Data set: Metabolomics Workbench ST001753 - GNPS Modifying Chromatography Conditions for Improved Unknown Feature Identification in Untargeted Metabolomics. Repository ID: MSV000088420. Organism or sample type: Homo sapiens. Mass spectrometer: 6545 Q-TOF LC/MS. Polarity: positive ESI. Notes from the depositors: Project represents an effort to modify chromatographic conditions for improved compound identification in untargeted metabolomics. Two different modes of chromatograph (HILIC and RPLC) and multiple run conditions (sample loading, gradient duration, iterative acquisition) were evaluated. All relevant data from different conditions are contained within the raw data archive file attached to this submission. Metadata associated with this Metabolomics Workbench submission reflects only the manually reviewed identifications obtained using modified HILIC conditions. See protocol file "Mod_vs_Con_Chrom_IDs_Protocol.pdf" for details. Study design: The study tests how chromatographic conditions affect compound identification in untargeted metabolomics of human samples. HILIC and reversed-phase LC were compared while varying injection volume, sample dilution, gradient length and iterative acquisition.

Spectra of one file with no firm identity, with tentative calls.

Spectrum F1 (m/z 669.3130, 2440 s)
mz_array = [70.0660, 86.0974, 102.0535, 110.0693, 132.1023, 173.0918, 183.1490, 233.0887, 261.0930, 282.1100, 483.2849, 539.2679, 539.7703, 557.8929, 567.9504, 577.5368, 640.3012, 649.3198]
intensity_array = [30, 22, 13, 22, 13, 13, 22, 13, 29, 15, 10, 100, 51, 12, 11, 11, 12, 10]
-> Low-mass fragments fit 132.1023 C6H14NO2+, 102.0535 C4H8NO2+, 86.0974 C5H12N+, 70.0660 C4H8N+. Commonly read as 86.0974 (leucine or isoleucine immonium), 70.0660 (proline immonium), though other structures fit.

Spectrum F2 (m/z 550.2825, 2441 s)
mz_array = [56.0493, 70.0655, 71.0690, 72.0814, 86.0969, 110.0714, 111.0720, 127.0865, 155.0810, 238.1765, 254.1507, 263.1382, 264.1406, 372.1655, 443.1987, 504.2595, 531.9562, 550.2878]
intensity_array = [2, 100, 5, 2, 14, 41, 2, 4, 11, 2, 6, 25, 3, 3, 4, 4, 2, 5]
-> Low-mass fragments fit 86.0969 C5H12N+, 70.0655 C4H8N+. Commonly read as 70.0655 (proline immonium), though other structures fit.

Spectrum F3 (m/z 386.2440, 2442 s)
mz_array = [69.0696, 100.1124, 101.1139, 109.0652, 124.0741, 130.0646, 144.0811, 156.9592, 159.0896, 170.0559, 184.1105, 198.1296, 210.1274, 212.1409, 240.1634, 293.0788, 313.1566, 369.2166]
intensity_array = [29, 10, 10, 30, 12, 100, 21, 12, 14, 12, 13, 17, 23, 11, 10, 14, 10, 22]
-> Mass differences fit NH3 to 369.2166. Low-mass fragments fit 144.0811 C10H10N+, 130.0646 C9H8N+, 109.0652 C7H9O+, 100.1124 C6H14N+, 69.0696 C5H9+. Commonly read as 130.0646 (indole methylene), though other structures fit. Formula candidates: C19H36N3O3S+, score 0.24.

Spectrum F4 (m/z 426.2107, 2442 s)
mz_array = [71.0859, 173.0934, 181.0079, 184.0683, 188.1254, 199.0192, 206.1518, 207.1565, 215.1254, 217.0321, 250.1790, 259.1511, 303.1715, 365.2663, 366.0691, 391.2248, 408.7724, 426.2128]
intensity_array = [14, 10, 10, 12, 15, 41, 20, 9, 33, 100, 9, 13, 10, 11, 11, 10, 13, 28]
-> Low-mass fragments fit 71.0859 C5H11+.

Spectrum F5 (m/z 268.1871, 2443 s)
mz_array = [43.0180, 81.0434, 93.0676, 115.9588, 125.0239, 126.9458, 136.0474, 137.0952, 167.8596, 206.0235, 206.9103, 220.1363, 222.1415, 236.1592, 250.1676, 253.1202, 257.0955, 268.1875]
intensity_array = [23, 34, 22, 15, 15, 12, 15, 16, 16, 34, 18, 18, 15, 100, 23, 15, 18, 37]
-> Low-mass fragments fit 43.0180 C2H3O+.

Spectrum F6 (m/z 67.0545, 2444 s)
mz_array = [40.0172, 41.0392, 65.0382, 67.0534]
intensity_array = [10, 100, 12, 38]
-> Ion formula probably C5H7+. Estimated probability 0.89.
Annotated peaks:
67.0534 precursor
41.0392 C3H5+ loss of C2H2

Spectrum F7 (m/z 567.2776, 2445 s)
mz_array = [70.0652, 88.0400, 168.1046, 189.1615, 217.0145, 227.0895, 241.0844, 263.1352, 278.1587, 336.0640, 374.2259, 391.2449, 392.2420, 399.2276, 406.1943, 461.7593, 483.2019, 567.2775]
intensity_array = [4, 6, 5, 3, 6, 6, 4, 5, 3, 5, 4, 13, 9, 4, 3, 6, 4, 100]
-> Mass differences fit C6H8O6 to 391.2449. Low-mass fragments fit 88.0400 C3H6NO2+, 70.0652 C4H8N+. Commonly read as 70.0652 (proline immonium), though other structures fit.

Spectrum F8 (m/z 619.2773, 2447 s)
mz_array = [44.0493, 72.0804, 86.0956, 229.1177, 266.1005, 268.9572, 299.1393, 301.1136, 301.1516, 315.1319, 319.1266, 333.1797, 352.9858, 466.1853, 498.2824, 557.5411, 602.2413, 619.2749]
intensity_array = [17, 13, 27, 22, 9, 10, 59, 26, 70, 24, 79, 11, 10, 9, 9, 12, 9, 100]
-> Ion formula probably C33H39N4O8+. Estimated probability 0.54.
Annotated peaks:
619.2749 precursor
466.1853 C26H28NO7+ loss of C7H11N3O
333.1797 C18H25N2O4+
315.1319 C17H19N2O4+
301.1136 C11H17N4O6+
299.1393 C17H19N2O3+
229.1177 C10H17N2O4+
86.0956 C5H12N+
72.0804 C4H10N+
44.0493 C2H6N+
